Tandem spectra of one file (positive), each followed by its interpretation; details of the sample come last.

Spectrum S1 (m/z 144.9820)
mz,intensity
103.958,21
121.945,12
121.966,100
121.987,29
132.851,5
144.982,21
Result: Best ion formula, uncertain: C5H2N2NaS+. This scan alone may not settle the call. Some main peaks are unassigned, so the spectrum may be mixed. Retention 521 s.

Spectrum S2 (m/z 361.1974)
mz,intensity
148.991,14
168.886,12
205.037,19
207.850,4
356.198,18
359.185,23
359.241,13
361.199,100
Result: Best ion formula, uncertain: C19H30NaO5+. This ion alone may not settle the call. Retention 382 s.

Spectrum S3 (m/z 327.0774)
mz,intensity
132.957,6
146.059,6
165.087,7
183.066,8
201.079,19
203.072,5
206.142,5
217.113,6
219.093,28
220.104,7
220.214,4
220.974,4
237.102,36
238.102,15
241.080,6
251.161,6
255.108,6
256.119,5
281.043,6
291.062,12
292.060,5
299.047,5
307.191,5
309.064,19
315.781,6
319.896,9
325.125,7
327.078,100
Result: Losses from the precursor: C2H4 to 299.047, C3H2O3 to 241.080. Retention 234 s.

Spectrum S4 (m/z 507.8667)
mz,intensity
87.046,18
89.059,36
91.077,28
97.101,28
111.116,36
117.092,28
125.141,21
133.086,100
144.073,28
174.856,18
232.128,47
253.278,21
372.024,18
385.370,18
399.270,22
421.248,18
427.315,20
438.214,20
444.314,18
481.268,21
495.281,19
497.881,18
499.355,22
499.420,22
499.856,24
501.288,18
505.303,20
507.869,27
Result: Small ions: 111.116 C8H15+, 97.101 C7H13+, 91.077 C4H11O2+, 89.059 C4H9O2+, 87.046 C4H7O2+. Retention 499 s.

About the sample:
Organism: Homo sapiens
Instrument: maXis
Clinical group: healthy
Method: reverse phase C18, positive ESI, Maxis Impact II
Material: skin swab, armpit
Time: Week 6
Study: Lululemon clothes study
